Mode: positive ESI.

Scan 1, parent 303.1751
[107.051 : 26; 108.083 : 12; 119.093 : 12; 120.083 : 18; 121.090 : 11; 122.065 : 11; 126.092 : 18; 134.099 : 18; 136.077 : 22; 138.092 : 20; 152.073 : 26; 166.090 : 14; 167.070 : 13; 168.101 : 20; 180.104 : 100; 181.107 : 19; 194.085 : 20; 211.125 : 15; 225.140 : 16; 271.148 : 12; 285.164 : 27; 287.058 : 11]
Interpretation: Mass differences fit H2O to 285.164, CH4O to 271.148. No confident formula. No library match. tR 5.1 min.

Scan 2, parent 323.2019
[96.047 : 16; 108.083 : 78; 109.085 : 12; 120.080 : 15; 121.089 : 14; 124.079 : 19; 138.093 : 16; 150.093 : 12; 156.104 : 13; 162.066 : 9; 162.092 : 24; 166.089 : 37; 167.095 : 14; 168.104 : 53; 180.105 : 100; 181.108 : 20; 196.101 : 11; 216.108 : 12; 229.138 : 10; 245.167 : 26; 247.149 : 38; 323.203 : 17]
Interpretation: No confident formula. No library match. tR 4.8 min.

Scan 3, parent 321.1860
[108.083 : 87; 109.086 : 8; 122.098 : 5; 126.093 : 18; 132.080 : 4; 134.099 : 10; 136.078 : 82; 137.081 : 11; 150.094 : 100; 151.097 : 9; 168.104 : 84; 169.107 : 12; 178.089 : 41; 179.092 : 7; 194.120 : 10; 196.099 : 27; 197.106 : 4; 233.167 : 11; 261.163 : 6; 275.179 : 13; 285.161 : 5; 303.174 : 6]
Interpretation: Mass differences fit CH2O2 to 275.179. Low-mass fragments fit 122.098 C8H12N+. No confident formula. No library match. tR 5.1 min.

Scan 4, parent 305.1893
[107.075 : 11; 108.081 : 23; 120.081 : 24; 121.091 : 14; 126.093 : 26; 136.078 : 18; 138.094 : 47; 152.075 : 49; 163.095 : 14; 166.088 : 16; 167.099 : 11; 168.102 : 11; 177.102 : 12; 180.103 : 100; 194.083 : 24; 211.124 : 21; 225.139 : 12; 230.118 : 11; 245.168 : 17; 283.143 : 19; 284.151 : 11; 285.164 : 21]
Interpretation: Ion formula probably C17H25N2O3+. A better scan would help confirm this. tR 5.1 min.

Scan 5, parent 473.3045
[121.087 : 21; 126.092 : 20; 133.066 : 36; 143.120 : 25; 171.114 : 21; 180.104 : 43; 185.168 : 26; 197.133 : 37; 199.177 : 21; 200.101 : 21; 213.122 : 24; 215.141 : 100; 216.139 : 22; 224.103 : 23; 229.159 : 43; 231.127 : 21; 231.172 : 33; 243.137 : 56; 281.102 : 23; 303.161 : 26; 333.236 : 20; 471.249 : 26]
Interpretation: Low-mass fragments fit 121.087 C5H13O3+. No confident formula. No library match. tR 4.1 min.

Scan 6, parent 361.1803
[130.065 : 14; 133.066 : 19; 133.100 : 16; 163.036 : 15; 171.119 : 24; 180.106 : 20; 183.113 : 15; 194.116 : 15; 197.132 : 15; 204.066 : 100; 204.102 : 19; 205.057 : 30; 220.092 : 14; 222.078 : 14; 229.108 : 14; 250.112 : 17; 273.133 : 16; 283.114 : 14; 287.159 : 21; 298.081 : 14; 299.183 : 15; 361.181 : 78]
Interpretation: Low-mass fragments fit 130.065 C9H8N+. No confident formula. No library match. tR 4.7 min.

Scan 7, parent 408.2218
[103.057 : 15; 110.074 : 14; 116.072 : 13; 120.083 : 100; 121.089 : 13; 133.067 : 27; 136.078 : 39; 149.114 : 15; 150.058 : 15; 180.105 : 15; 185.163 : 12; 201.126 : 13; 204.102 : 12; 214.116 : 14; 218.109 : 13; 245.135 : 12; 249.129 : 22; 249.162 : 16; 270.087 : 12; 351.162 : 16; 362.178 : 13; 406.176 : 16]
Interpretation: Mass differences fit C2H6O to 362.178. No confident formula. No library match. tR 4.2 min.

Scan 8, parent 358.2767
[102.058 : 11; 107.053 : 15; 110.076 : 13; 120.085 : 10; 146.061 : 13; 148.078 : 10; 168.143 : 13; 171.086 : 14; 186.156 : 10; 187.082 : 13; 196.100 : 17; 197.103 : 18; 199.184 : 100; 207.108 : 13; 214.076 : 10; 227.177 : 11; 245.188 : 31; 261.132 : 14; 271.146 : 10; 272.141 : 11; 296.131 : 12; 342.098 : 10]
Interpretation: No confident formula. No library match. tR 4.1 min.

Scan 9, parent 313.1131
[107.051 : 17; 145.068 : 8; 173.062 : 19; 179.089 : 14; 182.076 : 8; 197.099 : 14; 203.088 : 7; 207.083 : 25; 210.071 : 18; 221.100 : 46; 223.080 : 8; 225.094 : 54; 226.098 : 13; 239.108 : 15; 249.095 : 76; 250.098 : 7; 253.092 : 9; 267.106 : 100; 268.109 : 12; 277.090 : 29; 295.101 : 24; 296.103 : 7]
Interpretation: Mass differences fit H2O to 295.101, 2 H2O to 277.090, CH2O2 to 267.106. No confident formula. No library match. tR 4.7 min.

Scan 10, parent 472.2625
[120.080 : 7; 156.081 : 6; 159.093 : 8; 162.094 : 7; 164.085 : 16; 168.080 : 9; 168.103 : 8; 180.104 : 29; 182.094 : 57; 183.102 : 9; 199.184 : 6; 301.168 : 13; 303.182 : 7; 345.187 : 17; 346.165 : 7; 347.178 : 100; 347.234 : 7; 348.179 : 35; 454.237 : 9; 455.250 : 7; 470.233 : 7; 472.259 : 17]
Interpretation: Low-mass fragments fit 156.081 C11H10N+, 120.080 C8H10N+. No confident formula. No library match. tR 4.8 min.

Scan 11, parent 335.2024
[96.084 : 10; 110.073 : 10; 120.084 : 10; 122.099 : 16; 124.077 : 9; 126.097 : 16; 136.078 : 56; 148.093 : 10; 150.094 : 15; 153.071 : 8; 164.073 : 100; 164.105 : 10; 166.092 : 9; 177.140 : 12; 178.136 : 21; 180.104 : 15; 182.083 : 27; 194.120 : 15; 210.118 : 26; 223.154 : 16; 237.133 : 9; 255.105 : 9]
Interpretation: No confident formula. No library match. tR 4.5 min.

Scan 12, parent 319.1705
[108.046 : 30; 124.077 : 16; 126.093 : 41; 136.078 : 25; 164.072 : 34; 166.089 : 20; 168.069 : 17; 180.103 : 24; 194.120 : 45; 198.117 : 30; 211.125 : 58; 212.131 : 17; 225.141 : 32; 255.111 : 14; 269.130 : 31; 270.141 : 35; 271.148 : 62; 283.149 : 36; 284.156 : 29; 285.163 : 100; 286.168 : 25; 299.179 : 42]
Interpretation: Mass differences fit 2 H2O to 283.149. Low-mass fragments fit 126.093 C7H12NO+. Formula candidates: C14H27N2O4S+, score 0.12. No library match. tR 4.9 min.

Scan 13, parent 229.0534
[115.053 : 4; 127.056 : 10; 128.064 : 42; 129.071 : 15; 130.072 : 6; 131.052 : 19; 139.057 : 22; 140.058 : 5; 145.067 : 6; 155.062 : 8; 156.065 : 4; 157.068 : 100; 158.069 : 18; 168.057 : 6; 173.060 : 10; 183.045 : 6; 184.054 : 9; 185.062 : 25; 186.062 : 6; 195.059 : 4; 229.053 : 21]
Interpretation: Mass differences fit CO2 to 185.062. No confident formula. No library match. tR 5.1 min.

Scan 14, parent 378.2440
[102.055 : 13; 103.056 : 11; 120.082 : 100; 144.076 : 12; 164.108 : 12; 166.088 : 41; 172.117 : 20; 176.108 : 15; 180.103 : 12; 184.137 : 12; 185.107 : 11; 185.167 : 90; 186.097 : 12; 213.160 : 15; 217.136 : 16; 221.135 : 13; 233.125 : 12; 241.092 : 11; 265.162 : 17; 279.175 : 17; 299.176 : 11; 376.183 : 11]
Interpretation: Low-mass fragments fit 164.108 C10H14NO+, 144.076 C5H10N3O2+, 120.082 C8H10N+, 103.056 C8H7+, 102.055 C4H8NO2+. No confident formula. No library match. tR 4.1 min.

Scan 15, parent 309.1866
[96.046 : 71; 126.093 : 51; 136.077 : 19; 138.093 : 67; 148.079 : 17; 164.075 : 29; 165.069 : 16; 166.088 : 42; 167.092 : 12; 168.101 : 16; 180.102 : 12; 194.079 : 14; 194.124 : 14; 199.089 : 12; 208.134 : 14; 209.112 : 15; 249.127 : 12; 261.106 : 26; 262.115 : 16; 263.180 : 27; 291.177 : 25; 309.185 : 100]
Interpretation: Mass differences fit CH2O2 to 263.180. No confident formula. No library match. tR 4.2 min.

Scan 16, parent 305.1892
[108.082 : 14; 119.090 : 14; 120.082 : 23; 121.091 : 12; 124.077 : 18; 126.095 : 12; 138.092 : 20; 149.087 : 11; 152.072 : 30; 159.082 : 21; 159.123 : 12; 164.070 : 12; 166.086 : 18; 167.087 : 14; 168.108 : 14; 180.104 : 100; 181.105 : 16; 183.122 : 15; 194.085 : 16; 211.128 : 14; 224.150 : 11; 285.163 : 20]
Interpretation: Ion formula probably C17H25N2O3+. A better scan would help confirm this. Much of the strong signal is not assigned to this ion. tR 5.1 min.

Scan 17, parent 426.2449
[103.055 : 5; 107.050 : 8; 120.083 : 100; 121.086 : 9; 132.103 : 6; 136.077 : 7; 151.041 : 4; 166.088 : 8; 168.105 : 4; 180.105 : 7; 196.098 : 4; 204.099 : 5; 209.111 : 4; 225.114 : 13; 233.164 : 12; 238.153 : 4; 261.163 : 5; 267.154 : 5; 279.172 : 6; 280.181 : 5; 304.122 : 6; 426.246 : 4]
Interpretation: Low-mass fragments fit 136.077 C8H10NO+, 132.103 C6H14NO2+, 107.050 C7H7O+. No confident formula. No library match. tR 5.0 min.

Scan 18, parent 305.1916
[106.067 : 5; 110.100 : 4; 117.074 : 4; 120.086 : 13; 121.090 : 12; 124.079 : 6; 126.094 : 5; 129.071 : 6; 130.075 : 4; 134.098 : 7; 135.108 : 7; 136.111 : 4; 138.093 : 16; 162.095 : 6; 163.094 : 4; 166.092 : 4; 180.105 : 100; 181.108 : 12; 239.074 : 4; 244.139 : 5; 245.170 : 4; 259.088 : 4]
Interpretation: Low-mass fragments fit 129.071 C10H9+. No confident formula. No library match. tR 4.4 min.

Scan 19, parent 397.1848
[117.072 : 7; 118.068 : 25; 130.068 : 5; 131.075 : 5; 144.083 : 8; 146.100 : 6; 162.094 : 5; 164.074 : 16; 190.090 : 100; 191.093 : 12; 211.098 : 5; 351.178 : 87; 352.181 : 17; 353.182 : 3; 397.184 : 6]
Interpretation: Mass differences fit CH2O2 to 351.178. Formula candidates: C16H33N2O5S2+, score 0.30. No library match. tR 4.4 min.

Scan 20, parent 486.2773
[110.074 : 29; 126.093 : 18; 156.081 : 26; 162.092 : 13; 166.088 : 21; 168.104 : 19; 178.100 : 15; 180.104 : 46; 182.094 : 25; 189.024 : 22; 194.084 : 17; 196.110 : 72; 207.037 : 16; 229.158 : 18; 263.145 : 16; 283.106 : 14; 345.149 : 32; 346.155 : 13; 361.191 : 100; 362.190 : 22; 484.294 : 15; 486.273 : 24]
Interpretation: Low-mass fragments fit 156.081 C11H10N+, 126.093 C7H12NO+. No confident formula. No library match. tR 4.9 min.

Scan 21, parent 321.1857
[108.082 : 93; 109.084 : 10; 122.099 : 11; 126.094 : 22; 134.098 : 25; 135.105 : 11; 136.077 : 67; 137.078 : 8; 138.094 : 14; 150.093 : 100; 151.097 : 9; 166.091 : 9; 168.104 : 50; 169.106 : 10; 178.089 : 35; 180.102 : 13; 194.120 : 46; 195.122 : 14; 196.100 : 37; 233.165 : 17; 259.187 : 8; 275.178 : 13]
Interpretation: Mass differences fit CH2O2 to 275.178. No confident formula. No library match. tR 5.1 min.

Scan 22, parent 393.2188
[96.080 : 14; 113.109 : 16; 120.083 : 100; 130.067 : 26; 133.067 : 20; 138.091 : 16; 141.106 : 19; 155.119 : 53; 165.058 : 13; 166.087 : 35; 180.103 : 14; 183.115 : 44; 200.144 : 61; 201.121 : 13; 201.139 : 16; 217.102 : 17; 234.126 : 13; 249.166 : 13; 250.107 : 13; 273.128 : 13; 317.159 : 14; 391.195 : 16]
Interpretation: Low-mass fragments fit 155.119 C8H15N2O+. No confident formula. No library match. tR 4.0 min.

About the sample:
Organisms in the study include: Homo sapiens, Rattus norvegicus
Instrument: maXis
Preparation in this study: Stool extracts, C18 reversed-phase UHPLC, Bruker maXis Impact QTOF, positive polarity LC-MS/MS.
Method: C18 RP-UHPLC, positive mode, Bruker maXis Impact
Material: stool
Title: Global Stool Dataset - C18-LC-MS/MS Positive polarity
